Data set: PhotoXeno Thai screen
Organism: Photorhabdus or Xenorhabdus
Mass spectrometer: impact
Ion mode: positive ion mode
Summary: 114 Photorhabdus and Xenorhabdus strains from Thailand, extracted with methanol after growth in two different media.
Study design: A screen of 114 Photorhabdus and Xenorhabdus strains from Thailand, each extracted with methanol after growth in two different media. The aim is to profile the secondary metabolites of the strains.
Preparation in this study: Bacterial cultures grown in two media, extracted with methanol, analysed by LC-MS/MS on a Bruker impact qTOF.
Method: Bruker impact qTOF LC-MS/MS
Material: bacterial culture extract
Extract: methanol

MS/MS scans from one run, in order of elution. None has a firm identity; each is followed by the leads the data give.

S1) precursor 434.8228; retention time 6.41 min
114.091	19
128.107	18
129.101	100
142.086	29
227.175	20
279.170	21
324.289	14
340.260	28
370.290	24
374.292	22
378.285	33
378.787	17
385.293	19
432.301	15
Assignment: Unknown.

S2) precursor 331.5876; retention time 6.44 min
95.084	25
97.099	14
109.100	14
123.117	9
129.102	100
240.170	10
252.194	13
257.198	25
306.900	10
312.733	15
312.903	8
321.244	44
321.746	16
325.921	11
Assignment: Low-mass fragments fit 123.117 C9H15+, 97.099 C7H13+.

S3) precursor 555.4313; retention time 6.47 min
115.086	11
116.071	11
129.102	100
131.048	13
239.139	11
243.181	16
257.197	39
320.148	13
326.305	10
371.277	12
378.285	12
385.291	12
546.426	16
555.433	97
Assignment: Low-mass fragments fit 116.071 C5H10NO2+, 115.086 C5H11N2O+.

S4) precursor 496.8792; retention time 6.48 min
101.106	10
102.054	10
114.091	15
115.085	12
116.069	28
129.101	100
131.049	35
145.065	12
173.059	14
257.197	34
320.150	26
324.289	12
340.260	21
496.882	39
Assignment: Low-mass fragments fit 116.069 C5H10NO2+, 115.085 C5H11N2O+, 102.054 C4H8NO2+, 101.106 C5H13N2+.

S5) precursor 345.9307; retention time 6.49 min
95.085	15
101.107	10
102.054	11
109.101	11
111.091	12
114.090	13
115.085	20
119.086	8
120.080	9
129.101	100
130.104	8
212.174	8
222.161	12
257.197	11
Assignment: Low-mass fragments fit 115.085 C5H11N2O+, 102.054 C4H8NO2+, 101.107 C5H13N2+.

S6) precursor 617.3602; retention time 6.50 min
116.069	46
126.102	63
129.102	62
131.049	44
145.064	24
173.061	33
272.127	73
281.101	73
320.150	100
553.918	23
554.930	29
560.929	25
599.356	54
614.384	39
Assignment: Low-mass fragments fit 116.069 C5H10NO2+.

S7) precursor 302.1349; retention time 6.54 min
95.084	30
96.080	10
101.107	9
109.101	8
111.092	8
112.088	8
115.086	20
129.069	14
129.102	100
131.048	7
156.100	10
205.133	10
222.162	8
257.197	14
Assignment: Low-mass fragments fit 115.086 C5H11N2O+, 111.092 C6H11N2+, 101.107 C5H13N2+.

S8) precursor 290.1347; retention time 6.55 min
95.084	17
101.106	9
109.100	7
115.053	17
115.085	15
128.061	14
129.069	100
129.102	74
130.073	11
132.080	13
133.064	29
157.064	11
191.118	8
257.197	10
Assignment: Low-mass fragments fit 115.085 C5H11N2O+, 101.106 C5H13N2+. Formula candidates: C12H16N7O2+ 0.21.

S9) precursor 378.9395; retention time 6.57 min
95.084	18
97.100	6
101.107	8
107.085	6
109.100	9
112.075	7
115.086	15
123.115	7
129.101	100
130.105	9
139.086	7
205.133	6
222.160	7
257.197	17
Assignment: Low-mass fragments fit 115.086 C5H11N2O+, 101.107 C5H13N2+, 97.100 C7H13+.

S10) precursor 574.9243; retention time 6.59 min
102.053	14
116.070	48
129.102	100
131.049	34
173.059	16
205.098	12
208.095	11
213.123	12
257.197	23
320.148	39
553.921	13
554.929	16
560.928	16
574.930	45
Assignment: Low-mass fragments fit 116.070 C5H10NO2+, 102.053 C4H8NO2+.

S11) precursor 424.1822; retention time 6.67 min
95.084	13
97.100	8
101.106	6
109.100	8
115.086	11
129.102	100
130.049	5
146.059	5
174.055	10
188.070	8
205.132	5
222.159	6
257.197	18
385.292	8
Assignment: Low-mass fragments fit 115.086 C5H11N2O+, 101.106 C5H13N2+, 97.100 C7H13+.

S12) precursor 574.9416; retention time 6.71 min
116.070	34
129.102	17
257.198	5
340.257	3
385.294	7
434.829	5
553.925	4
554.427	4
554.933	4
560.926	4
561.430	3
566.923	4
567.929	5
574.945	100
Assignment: Mass differences fit HF to 554.933. Low-mass fragments fit 116.070 C5H10NO2+.

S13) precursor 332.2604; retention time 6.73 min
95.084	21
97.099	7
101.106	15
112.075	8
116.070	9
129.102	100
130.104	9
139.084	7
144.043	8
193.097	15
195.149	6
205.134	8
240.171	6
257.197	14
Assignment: Low-mass fragments fit 116.070 C5H10NO2+, 101.106 C5H13N2+, 97.099 C7H13+.

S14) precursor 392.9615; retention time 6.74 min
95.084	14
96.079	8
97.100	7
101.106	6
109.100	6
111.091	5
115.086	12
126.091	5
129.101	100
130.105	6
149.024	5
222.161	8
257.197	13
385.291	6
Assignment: Low-mass fragments fit 115.086 C5H11N2O+, 101.106 C5H13N2+, 97.100 C7H13+.

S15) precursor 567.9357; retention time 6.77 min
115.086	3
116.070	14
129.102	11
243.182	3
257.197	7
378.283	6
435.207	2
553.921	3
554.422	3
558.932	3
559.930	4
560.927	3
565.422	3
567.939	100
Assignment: Low-mass fragments fit 116.070 C5H10NO2+, 115.086 C5H11N2O+.
